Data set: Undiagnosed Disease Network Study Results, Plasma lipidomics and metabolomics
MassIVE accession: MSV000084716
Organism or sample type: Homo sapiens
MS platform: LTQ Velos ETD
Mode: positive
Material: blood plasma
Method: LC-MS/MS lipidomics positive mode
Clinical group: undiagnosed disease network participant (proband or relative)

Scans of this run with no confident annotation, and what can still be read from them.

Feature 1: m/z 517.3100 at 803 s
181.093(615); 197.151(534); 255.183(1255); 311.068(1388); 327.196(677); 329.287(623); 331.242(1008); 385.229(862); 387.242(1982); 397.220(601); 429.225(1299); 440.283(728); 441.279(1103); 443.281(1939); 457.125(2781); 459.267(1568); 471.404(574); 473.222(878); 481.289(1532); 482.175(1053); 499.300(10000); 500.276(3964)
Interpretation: Neutral losses: H2O to 499.300, 2 H2O to 481.289. No confident formula. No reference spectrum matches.

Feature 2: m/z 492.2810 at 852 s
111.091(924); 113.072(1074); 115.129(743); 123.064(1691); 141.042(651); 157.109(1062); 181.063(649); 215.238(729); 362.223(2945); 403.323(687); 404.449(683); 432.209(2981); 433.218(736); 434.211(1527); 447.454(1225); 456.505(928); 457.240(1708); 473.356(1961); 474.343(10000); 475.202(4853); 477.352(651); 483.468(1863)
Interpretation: Low-mass fragments fit 157.109 C6H13N4O+, 113.072 C5H9N2O+, 111.091 C6H11N2+. No confident formula. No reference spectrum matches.

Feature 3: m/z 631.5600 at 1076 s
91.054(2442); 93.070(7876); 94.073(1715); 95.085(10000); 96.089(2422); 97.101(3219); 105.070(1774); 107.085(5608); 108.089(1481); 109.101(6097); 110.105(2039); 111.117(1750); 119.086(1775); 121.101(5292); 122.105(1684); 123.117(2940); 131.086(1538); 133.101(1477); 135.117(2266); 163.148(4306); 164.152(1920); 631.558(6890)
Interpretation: Low-mass fragments fit 163.148 C12H19+, 135.117 C10H15+, 133.101 C10H13+, 131.086 C10H11+, 123.117 C9H15+, 121.101 C9H13+, 119.086 C9H11+, 111.117 C8H15+, 109.101 C8H13+, 107.085 C8H11+, 105.070 C8H9+, 97.101 C7H13+, 95.085 C7H11+, 93.070 C7H9+, 91.054 C7H7+. Often a marker: 91.054 (benzyl or tropylium); isomers are possible. No confident formula. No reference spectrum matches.

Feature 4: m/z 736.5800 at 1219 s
125.000(289); 184.074(10000) C5H15NO4P+; 185.077(2430); 186.078(1006)
Interpretation: A weak lead: PC O-32:0;O, C40H82NO8P, [M+H]+. Confidence 0.83.

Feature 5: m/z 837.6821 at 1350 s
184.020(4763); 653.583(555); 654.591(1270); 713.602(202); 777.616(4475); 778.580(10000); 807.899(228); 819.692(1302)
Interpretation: Tentative composition C49H94N2O6P+. A better scan would help confirm this.

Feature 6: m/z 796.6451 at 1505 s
93.070(344); 95.085(745) C7H11+; 105.070(361); 107.086(297); 109.101(565) C8H13+; 119.086(670) C9H11+; 121.101(603) C9H13+; 123.117(256); 133.101(253); 135.117(446) C10H15+; 149.133(271); 159.117(294); 161.133(10000) C12H17+; 184.074(829); 239.237(371); 261.222(592) C18H29O+; 313.275(349); 501.394(2915) C32H53O4+; 523.379(2642) C34H51O4+; 525.394(325); 573.488(7461) C37H65O4+; 745.509(265)
Interpretation: Tentative composition C50H86NO6+.
